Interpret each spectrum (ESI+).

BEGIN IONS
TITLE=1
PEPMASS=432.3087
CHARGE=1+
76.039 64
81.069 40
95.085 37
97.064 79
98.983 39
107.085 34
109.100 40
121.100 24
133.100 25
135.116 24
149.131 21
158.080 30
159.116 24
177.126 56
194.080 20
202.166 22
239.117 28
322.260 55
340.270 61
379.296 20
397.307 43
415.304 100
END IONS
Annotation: [M+H-H2O]+ of C26H43NO5; a weak lead is Glycoursodeoxycholic acid, CC(CCC(=O)NCC(=O)O)C1CCC2C3C(O)CC4CC(O)CCC4(C)C3CCC12C or something close to it. Class: Steroids and steroid derivatives. It comes off at 764 s.
Fragment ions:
- 415.304 C26H41NO3+•
- 194.080 C10H12NO3+
- 177.126 C12H17O+
- 159.116 C12H15+
- 158.080 C7H12NO3+
- 149.131 C11H17+
- 135.116 C10H15+
- 133.100 C10H13+
- 121.100 C9H13+
- 109.100 C8H13+
- 107.085 C8H11+
- 97.064 C6H9O+
- 95.085 C7H11+
- 81.069 C6H9+
- 76.039 C2H6NO2+

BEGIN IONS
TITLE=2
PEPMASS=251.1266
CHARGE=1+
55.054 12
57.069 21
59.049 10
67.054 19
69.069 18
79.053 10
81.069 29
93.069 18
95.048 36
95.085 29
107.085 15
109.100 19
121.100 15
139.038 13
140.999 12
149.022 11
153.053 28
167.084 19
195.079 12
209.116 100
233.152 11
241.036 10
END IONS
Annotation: Likely formula C14H18O4 ([M+H]+, ion C14H19O4+). It comes off at 761 s.
Fragment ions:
- 209.116 C12H17O3+ (C2H2O lost)
- 167.084 C13H11+ (CH8O4 lost)
- 153.053 C8H9O3+ (C6H10O lost)
- 149.022 C8H5O3+ (C6H14O lost)
- 139.038 C7H7O3+ (C7H12O lost)
- 121.100 C9H13+ (C5H6O4 lost)
- 109.100 C8H13+ (C6H6O4 lost)
- 107.085 C8H11+ (C6H8O4 lost)
- 95.085 C7H11+ (C7H8O4 lost)
- 95.048 C6H7O+ (C8H12O3 lost)
- 93.069 C7H9+ (C7H10O4 lost)
- 81.069 C6H9+ (C8H10O4 lost)
- 79.053 C6H7+ (C8H12O4 lost)
- 69.069 C5H9+ (C9H10O4 lost)
- 67.054 C5H7+ (C9H12O4 lost)
- 59.049 C3H7O+ (C11H12O3 lost)
- 57.069 C4H9+ (C10H10O4 lost)
- 55.054 C4H7+ (C10H12O4 lost)

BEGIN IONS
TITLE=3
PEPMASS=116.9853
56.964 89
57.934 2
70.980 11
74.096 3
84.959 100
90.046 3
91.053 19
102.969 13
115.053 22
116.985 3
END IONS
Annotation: Reads as inorganic or metal-containing ion. It comes off at 762 s.

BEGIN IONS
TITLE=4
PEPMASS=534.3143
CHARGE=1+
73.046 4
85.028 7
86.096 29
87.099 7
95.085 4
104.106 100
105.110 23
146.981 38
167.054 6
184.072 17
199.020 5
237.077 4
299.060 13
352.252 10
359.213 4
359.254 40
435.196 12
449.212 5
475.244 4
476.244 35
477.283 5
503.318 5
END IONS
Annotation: A weak lead: LPC 16:0;O, C24H50NO8P, [M+Na]+. It comes off at 757 s.
Fragment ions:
- 146.981 C2H5NaO4P+
- 104.106 C5H14NO+
- 95.085 C7H11+
- 86.096 C5H12N+
- 85.028 C4H5O2+

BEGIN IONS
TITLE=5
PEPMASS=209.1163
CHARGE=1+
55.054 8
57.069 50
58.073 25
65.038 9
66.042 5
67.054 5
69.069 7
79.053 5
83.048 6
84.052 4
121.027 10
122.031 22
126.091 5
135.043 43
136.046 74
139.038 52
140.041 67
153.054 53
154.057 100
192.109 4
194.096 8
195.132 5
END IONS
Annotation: Tentative composition C12H17O3+. Some main peaks are unassigned, so the spectrum may be mixed. It comes off at 760 s.

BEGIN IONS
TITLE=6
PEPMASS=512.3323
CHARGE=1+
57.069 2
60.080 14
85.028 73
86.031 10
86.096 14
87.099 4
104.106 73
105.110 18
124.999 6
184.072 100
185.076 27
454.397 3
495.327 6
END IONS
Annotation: A weak lead: LPC 16:0;O, C24H50NO8P, [M+H]+. It comes off at 756 s.
Fragment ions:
- 184.072 C5H15NO4P+
- 124.999 C2H6O4P+
- 104.106 C5H14NO+
- 86.096 C5H12N+
- 85.028 C4H5O2+
- 60.080 C3H10N+

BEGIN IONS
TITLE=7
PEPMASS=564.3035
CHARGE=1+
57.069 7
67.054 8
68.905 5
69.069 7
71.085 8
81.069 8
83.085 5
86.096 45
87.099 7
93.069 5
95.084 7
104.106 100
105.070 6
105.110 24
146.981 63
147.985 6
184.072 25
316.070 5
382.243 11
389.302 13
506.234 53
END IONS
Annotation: A weak lead: LPC 20:5, C28H48NO7P, [M+Na]+. It comes off at 772 s.
Fragment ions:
- 389.302 C25H41O3+ (C3H7NNaO4P lost)
- 146.981 C2H5NaO4P+
- 105.070 C8H9+
- 104.106 C5H14NO+
- 95.084 C7H11+
- 93.069 C7H9+
- 86.096 C5H12N+
- 83.085 C6H11+
- 81.069 C6H9+
- 71.085 C5H11+
- 69.069 C5H9+
- 67.054 C5H7+
- 57.069 C4H9+

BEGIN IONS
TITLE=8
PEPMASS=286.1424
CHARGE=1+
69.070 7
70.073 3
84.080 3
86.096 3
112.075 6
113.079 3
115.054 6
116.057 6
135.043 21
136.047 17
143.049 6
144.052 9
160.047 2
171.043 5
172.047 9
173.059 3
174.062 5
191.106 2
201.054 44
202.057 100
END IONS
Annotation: The ion is C17H20NO3+. Some main peaks are unassigned, so the spectrum may be mixed. It comes off at 759 s.

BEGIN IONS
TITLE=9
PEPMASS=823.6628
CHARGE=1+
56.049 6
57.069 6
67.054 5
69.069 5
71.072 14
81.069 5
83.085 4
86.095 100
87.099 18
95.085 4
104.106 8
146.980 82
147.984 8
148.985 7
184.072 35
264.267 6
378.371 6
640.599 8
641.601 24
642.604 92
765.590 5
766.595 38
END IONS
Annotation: Probably SM 41:1;O2, C46H93N2O6P, as [M+Na]+. It comes off at 770 s.
Fragment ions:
- 640.599 C43H78NO2+ (C3H15NNaO4P lost)
- 378.371 C25H48NO+
- 264.267 C18H34N+
- 146.980 C2H5NaO4P+
- 104.106 C5H14NO+
- 95.085 C7H11+
- 86.095 C5H12N+
- 83.085 C6H11+
- 81.069 C6H9+
- 69.069 C5H9+
- 67.054 C5H7+
- 57.069 C4H9+
- 56.049 C3H6N+

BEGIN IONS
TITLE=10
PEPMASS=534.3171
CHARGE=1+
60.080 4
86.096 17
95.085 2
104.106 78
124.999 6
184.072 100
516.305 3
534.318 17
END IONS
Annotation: Probably PC 18:2, C26H48NO8P, as [M+H]+. It comes off at 769 s.
Fragment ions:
- 534.318 C26H49NO8P+ precursor
- 184.072 C5H15NO4P+
- 124.999 C2H6O4P+
- 104.106 C5H14NO+
- 86.096 C5H12N+
- 60.080 C3H10N+

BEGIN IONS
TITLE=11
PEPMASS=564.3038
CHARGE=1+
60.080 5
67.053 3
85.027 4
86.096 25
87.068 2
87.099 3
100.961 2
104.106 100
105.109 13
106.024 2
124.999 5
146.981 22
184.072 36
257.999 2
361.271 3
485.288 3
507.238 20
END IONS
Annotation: A weak lead: LPC 20:5, C28H48NO7P, [M+Na]+. It comes off at 774 s.
Fragment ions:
- 146.981 C2H5NaO4P+
- 104.106 C5H14NO+
- 86.096 C5H12N+
- 60.080 C3H10N+

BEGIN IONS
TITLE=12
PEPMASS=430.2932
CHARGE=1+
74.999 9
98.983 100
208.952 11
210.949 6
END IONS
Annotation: The ion is C26H40NO4+. This scan alone may not settle the call. Some main peaks are unassigned, so the spectrum may be mixed. It comes off at 759 s.

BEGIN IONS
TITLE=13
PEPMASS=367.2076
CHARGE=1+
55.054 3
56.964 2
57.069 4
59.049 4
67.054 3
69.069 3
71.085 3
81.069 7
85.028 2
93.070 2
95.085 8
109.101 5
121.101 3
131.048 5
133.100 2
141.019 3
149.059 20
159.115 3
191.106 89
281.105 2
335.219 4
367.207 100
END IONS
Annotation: Tentative composition C18H32NaO6+. This ion alone may not settle the call. It comes off at 760 s.
Fragment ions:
- 367.207 C18H32NaO6+ precursor
- 191.106 C12H15O2+ (C6H17NaO4 lost)
- 149.059 C9H9O2+
- 131.048 C9H7O+
- 109.101 C8H13+
- 95.085 C7H11+
- 81.069 C6H9+
- 59.049 C3H7O+
- 57.069 C4H9+

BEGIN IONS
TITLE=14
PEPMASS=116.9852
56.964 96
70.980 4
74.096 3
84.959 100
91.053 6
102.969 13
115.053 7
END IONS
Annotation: Reads as inorganic or metal-containing ion. It comes off at 774 s.

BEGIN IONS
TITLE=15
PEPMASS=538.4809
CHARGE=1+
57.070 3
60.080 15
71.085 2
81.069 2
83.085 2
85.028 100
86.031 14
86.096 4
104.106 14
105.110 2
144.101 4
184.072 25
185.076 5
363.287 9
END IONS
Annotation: The ion is C33H64NO4+. Class: Fatty Acyls. This scan alone may not settle the call. It comes off at 758 s.
Fragment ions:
- 184.072 C9H12O4+•
- 104.106 C5H14NO+
- 85.028 C4H5O2+
- 60.080 C3H10N+

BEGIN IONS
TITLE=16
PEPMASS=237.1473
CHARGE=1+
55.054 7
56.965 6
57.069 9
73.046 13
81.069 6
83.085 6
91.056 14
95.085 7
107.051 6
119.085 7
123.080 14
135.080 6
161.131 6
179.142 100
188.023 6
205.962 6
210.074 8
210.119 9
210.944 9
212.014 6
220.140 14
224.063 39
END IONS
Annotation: Likely formula C14H20O3 ([M+H]+, ion C14H21O3+). It comes off at 775 s.
Fragment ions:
- 179.142 C12H19O+ (C2H2O2 lost)
- 161.131 C12H17+ (C2H4O3 lost)
- 135.080 C9H11O+ (C5H10O2 lost)
- 123.080 C8H11O+ (C6H10O2 lost)
- 119.085 C9H11+ (C5H10O3 lost)
- 95.085 C7H11+ (C7H10O3 lost)
- 83.085 C6H11+ (C8H10O3 lost)
- 81.069 C6H9+ (C8H12O3 lost)
- 57.069 C4H9+ (C10H12O3 lost)
- 55.054 C4H7+ (C10H14O3 lost)

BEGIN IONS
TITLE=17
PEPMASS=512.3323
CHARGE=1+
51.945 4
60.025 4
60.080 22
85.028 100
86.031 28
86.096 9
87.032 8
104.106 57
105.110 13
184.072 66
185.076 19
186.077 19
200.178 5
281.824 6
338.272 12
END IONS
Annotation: A weak lead: LPC 16:0;O, C24H50NO8P, [M+H]+. It comes off at 757 s.
Fragment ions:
- 184.072 C5H15NO4P+
- 104.106 C5H14NO+
- 86.096 C5H12N+
- 85.028 C4H5O2+
- 60.080 C3H10N+

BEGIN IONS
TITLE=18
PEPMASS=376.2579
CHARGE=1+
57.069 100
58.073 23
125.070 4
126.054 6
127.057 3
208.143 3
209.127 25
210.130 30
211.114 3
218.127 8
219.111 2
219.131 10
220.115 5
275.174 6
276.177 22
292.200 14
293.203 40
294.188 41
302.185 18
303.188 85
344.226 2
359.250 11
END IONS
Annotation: Tentatively CC(C)(C)C(=O)Nc1cc(NC(=O)C(C)(C)C)cc(NC(=O)C(C)(C)C)c1 (C21H33N3O3, [M+H]+). It comes off at 755 s.

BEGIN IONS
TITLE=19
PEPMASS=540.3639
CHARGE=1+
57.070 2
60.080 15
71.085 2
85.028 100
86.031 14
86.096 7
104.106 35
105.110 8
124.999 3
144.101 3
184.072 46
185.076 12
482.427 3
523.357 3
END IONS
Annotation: A weak lead: LPC 18:0;O, C26H54NO8P, [M+H]+. It comes off at 764 s.
Fragment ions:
- 184.072 C5H15NO4P+
- 104.106 C5H14NO+
- 86.096 C5H12N+
- 85.028 C4H5O2+
- 60.080 C3H10N+

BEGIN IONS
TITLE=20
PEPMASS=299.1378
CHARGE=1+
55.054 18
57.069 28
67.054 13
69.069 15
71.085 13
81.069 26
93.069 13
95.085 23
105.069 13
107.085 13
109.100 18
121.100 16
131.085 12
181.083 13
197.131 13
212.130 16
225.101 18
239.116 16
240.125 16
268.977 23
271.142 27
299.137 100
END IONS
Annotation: Likely formula C17H18N2O3 ([M+H]+, ion C17H19N2O3+). This scan alone may not settle the call. It comes off at 756 s.
Fragment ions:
- 299.137 C17H19N2O3+ precursor
- 271.142 C16H19N2O2+ (CO lost)
- 240.125 C15H16N2O+•
- 239.116 C15H15N2O+ (C2H4O2 lost)
- 225.101 C14H13N2O+ (C3H6O2 lost)
- 197.131 C15H17+ (C2H2N2O3 lost)
- 131.085 C10H11+ (C7H8N2O3 lost)
- 121.100 C9H13+ (C8H6N2O3 lost)
- 109.100 C8H13+ (C9H6N2O3 lost)
- 107.085 C8H11+ (C9H8N2O3 lost)
- 105.069 C8H9+ (C9H10N2O3 lost)
- 95.085 C7H11+
- 93.069 C7H9+
- 81.069 C6H9+
- 71.085 C5H11+
- 69.069 C5H9+
- 67.054 C5H7+
- 57.069 C4H9+
- 55.054 C4H7+

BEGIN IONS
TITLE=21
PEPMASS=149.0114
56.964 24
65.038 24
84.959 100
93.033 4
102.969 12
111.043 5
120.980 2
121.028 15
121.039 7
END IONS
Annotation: Probably not a sample metabolite as such: calcium adduct ion, CaC3H9O4+. This scan alone may not settle the call. It comes off at 770 s.

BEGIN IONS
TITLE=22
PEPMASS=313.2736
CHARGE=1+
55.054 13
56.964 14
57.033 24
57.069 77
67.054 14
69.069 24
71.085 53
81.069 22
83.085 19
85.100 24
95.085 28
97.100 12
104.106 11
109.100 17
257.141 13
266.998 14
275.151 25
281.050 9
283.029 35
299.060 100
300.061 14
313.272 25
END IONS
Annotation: The ion is C19H37O3+. Class: Glycerolipids. It comes off at 774 s.
Fragment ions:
- 313.272 C19H37O3+ precursor
- 109.100 C8H13+
- 97.100 C7H13+
- 95.085 C7H11+
- 85.100 C6H13+
- 83.085 C6H11+
- 81.069 C6H9+
- 71.085 C5H11+
- 69.069 C5H9+
- 67.054 C5H7+
- 57.069 C4H9+
- 57.033 C3H5O+
- 55.054 C4H7+

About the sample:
Organism or sample type: Homo sapiens
MS platform: Orbitrap Fusion Lumos
Study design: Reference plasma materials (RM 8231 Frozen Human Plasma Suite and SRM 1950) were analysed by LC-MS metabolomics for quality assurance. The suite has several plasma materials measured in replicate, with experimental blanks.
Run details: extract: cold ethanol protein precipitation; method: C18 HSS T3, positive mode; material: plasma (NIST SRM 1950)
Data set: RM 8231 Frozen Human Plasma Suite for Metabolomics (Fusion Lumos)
